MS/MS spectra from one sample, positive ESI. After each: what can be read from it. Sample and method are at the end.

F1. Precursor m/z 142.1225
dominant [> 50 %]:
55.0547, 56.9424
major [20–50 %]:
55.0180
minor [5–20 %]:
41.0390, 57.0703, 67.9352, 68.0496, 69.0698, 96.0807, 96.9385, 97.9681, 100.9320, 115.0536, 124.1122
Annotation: Composition C8H16NO+; not identified further. Much of the strong signal is not assigned to this ion.

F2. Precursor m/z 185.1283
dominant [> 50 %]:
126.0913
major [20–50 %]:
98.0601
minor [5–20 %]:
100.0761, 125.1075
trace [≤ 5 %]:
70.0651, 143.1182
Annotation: Likely N-[3-(2-oxopyrrolidin-1-yl)propyl]acetamide, CC(=O)NCCCN1CCCC1=O (C9H16N2O2, [M+H]+). Class: Pyrrolidines.
Assigned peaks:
- m/z 126.0913 C7H12NO+ loss of C2H5NO
- m/z 125.1075 C7H13N2+ loss of C2H4O2
- m/z 100.0761 C5H10NO+ loss of C4H7NO
- m/z 98.0601 C5H8NO+ loss of C4H9NO
Possible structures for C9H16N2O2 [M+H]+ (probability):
- 0.78 N-[3-(2-oxopyrrolidin-1-yl)propyl]acetamide, CC(=O)NCCCN1CCCC1=O
- 0.22 not listed

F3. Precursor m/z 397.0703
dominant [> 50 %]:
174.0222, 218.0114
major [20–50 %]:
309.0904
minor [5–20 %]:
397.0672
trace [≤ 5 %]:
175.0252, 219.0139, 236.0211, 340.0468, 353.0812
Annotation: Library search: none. Ranked ion formulas (unconfirmed): C16H17N2O8S+, score 0.71. If right, neutral C16H16N2O8S, [M+H]+. Assuming C16H17N2O8S+: fragments: 340.0468 C14H14NO7S+, 309.0904 C14H17N2O4S+, 218.0114 C7H8NO5S+, 174.0222 C6H8NO3S+.

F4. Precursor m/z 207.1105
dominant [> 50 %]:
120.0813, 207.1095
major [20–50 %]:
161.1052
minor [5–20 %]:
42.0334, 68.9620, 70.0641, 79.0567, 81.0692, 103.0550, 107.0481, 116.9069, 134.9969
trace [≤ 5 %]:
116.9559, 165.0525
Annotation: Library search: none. Formula: undetermined. Neutral losses: CH2O2 to 161.1052. Low-mass fragments fit 81.0692 C6H9+, 42.0334 C2H4N+.

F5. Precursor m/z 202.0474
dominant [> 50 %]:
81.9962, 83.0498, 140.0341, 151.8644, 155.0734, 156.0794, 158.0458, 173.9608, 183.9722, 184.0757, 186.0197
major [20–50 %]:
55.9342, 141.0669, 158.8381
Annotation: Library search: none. Formula: undetermined. Low-mass fragments fit 158.0458 C7H4N5+, 140.0341 C6H6NO3+.

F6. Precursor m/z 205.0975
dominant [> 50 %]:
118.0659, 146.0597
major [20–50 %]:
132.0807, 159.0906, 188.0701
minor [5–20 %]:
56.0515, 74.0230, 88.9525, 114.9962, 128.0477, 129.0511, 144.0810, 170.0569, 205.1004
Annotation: Likely Tryptophan, NC(Cc1c[nH]c2ccccc12)C(=O)O (C11H12N2O2, [M+H]+). Class: Indoles and derivatives.
Assigned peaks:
- m/z 188.0701 C11H10NO2+ loss of NH3
- m/z 159.0906 C10H11N2+ tryptophan immonium
- m/z 146.0597 C9H8NO+ loss of C2H5NO
- m/z 144.0810 C10H10N+ loss of CH3NO2
- m/z 132.0807 C9H10N+ loss of C2H3NO2
- m/z 74.0230 C2H4NO2+
Possible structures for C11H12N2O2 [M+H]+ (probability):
- 0.79 Tryptophan, NC(Cc1c[nH]c2ccccc12)C(=O)O
- 0.21 not listed

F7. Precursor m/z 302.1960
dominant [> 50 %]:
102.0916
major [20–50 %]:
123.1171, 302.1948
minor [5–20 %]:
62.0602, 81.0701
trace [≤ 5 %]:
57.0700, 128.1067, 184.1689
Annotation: [M+H]+ of C15H27NO5; best candidate, uncertain: CC1(C)CC(OC(=O)CCC(=O)O)CC(C)(C)N1CCO.
Assigned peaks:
- m/z 302.1948 C15H28NO5+ (precursor)
- m/z 128.1067 C7H14NO+
- m/z 123.1171 C9H15+
- m/z 102.0916 C5H12NO+
- m/z 81.0701 C6H9+
- m/z 62.0602 C2H8NO+
Possible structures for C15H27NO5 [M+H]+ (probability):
- 0.65 CC1(C)CC(OC(=O)CCC(=O)O)CC(C)(C)N1CCO
- 0.05 CC1(C)CC(O)CC(C)(C)N1CCOC(=O)CCC(=O)O
- 0.04 CCON1C(C)(C)CC(OC(=O)CCC(=O)O)CC1(C)C
- 0.03 CC(O)N1C(C)(C)CC(OC(=O)CCC(=O)O)CC1(C)C
- 0.23 not listed

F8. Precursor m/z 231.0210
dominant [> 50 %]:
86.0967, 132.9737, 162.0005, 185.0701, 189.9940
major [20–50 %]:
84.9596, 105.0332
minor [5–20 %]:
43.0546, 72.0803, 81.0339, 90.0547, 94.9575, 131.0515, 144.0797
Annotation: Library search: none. Formula: undetermined.

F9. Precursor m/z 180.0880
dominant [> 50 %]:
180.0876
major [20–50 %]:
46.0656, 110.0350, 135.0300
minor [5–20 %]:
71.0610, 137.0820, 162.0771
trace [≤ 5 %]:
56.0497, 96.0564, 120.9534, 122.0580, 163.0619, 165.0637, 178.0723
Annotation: [M+H]+ of C7H9N5O; best candidate, uncertain: CN(C)c1nc2nc[nH]c2c(=O)[nH]1. Class: Imidazopyrimidines.
Assigned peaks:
- m/z 180.0876 C7H10N5O+ (precursor)
- m/z 163.0619 C7H7N4O+ loss of NH3
- m/z 162.0771 C7H8N5+ loss of H2O
- m/z 137.0820 C6H9N4+ loss of HNCO
- m/z 135.0300 C5H3N4O+ loss of C2H7N
- m/z 110.0350 C4H4N3O+ loss of C3H6N2
- m/z 71.0610 C3H7N2+
- m/z 56.0497 C3H6N+
Possible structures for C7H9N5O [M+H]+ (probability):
- 0.61 CN(C)c1nc2nc[nH]c2c(=O)[nH]1
- 0.39 not listed

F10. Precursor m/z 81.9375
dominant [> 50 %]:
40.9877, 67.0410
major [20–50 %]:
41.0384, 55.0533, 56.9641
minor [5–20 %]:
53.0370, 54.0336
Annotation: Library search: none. Formula: undetermined.

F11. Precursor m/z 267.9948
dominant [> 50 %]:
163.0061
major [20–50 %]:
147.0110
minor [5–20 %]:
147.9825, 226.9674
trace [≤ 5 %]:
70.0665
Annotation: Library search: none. Ranked ion formulas (unconfirmed): C7H10NO6S2+, score 0.10.

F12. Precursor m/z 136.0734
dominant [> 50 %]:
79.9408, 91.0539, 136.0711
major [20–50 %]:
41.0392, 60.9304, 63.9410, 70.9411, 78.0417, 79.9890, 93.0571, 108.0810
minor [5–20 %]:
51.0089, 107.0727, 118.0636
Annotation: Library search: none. Formula: undetermined. Neutral losses: H2O to 118.0636. Low-mass fragments fit 91.0539 C7H7+. Often a marker: 91.0539 (benzyl or tropylium); isomers are possible.

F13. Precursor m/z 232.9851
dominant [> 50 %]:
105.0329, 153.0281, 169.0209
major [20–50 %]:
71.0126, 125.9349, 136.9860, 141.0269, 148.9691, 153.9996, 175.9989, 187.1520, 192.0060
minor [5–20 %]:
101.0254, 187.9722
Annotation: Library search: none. Formula: undetermined. Neutral losses: SO3 to 153.0281. Low-mass fragments fit 71.0126 C3H3O2+.

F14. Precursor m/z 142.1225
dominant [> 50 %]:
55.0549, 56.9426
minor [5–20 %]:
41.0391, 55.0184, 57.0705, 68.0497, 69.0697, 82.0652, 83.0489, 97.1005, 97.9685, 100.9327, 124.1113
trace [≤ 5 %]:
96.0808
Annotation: Best ion formula, uncertain: C8H16NO+. This spectrum alone may not be enough to confirm it. Much of the strong signal is not assigned to this ion.

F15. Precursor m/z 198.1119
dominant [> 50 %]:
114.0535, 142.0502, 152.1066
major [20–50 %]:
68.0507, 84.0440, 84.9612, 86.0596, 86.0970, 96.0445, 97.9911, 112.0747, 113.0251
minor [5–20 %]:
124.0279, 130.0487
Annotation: Best ion formula, uncertain: C10H16NO3+.
Assigned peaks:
- m/z 152.1066 C9H14NO+ loss of CH2O2
- m/z 142.0502 C6H8NO3+ loss of C4H8
- m/z 130.0487 C5H8NO3+ loss of C5H8
- m/z 112.0747 C6H10NO+ loss of C4H6O2
- m/z 96.0445 C5H6NO+
- m/z 86.0970 C5H12N+
- m/z 86.0596 C4H8NO+
- m/z 84.0440 C4H6NO+

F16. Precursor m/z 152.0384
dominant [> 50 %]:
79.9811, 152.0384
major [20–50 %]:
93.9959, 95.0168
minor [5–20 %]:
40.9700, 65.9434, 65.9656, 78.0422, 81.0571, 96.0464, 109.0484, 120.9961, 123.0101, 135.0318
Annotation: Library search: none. Formula: undetermined. Neutral losses: CH5N to 120.9961.

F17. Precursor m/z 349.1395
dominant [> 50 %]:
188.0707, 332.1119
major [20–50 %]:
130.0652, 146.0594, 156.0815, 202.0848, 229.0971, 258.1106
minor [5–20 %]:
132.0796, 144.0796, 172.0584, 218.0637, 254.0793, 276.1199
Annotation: C17H21N2O6+; most likely C17H20N2O6 as [M+H]+. No structure assigned.
Assigned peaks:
- m/z 332.1119 C17H18NO6+ loss of NH3
- m/z 229.0971 C13H13N2O2+
- m/z 202.0848 C12H12NO2+
- m/z 188.0707 C11H10NO2+
- m/z 146.0594 C9H8NO+
- m/z 144.0796 C10H10N+
- m/z 132.0796 C9H10N+
- m/z 130.0652 C9H8N+

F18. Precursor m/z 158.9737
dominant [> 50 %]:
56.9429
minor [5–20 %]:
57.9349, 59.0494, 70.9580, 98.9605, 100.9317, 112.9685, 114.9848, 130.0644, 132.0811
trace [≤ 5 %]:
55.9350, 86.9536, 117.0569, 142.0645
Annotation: Likely inorganic or metal-containing ion.

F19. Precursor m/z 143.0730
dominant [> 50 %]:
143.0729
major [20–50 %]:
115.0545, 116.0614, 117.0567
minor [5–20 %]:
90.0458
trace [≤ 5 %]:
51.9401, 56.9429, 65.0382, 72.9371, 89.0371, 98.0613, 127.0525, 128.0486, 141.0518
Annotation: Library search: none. Formula: undetermined. Neutral losses: HCN to 116.0614. Low-mass fragments fit 128.0486 C9H6N+, 115.0545 C9H7+.

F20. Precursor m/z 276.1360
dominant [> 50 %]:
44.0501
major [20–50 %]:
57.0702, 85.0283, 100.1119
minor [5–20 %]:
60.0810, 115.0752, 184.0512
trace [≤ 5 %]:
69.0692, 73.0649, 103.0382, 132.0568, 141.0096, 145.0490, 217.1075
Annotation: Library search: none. Formula: undetermined. Low-mass fragments fit 115.0752 C6H11O2+, 100.1119 C6H14N+, 85.0283 C4H5O2+, 60.0810 C3H10N+, 57.0702 C4H9+. Often a marker: 85.0283 (the acylcarnitine marker); isomers are possible.

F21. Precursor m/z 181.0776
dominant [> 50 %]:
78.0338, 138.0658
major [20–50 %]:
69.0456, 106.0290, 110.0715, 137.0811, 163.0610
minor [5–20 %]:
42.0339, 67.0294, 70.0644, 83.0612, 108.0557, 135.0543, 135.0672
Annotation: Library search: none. Formula: undetermined. Low-mass fragments fit 78.0338 C5H4N+, 70.0644 C4H8N+, 42.0339 C2H4N+.

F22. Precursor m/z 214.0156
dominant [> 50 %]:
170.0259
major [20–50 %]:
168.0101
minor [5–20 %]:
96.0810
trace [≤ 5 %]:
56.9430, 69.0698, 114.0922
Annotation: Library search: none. Formula: undetermined. Neutral losses: CO2 to 170.0259, CH2O2 to 168.0101.

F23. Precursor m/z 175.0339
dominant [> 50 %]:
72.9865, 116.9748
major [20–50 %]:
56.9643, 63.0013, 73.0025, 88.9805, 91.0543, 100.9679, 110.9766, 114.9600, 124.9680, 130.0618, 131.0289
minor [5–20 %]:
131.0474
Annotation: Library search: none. Formula: undetermined.

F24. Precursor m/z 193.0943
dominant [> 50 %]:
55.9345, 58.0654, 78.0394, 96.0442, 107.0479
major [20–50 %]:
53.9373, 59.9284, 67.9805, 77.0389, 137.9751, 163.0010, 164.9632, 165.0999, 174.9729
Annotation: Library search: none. Formula: undetermined. Neutral losses: CO to 165.0999. Low-mass fragments fit 96.0442 C5H6NO+, 58.0654 C3H8N+.

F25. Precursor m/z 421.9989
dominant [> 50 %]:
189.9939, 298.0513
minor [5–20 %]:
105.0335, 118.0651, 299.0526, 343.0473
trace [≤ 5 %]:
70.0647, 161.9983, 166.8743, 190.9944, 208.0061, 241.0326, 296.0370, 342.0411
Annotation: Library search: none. Formula: undetermined. Low-mass fragments fit 118.0651 C8H8N+.

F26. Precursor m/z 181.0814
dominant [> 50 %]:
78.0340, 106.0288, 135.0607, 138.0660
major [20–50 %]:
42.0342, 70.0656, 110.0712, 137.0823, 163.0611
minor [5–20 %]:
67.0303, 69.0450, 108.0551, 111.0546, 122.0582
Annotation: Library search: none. Formula: undetermined. Low-mass fragments fit 138.0660 C6H8N3O+, 110.0712 C5H8N3+, 108.0551 C5H6N3+, 78.0340 C5H4N+, 70.0656 C4H8N+, 69.0450 C3H5N2+, 42.0342 C2H4N+. Often a marker: 110.0712 (histidine immonium), 70.0656 (proline immonium); isomers are possible.

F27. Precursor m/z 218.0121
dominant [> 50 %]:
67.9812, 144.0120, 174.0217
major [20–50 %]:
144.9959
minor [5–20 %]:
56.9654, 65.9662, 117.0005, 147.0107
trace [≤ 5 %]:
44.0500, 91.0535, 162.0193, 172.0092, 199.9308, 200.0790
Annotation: Probably not a sample metabolite as such: calcium adduct ion, CaC9H8NO3+.

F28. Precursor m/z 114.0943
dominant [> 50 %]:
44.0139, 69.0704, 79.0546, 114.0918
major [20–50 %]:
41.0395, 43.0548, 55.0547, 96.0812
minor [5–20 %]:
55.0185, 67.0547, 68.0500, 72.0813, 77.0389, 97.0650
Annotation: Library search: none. Formula: undetermined.

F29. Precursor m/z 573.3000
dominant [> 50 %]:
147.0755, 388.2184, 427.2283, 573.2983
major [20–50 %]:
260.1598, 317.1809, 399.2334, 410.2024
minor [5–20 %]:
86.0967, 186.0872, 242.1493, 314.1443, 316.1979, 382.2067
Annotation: [M+H]+ of C23H40N8O9; a weak lead is CCC(C)C(NC(=O)CNC(=O)C(N)CCC(N)=O)C(=O)NC(C)C(=O)NCC(=O)NC(CCC(N)=O)C(=O)O or something close to it.
Assigned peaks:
- m/z 573.2983 C23H41N8O9+ (precursor)
- m/z 427.2283 C18H31N6O6+
- m/z 410.2024 C18H28N5O6+
- m/z 388.2184 C16H30N5O6+
- m/z 317.1809 C13H25N4O5+
- m/z 316.1979 C13H26N5O4+
- m/z 260.1598 C11H22N3O4+
- m/z 242.1493 C11H20N3O3+
- m/z 186.0872 C7H12N3O3+
- m/z 147.0755 C5H11N2O3+
- m/z 86.0967 C5H12N+

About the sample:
Organism: Homo sapiens
Instrument: 6545 Q-TOF LC/MS
Data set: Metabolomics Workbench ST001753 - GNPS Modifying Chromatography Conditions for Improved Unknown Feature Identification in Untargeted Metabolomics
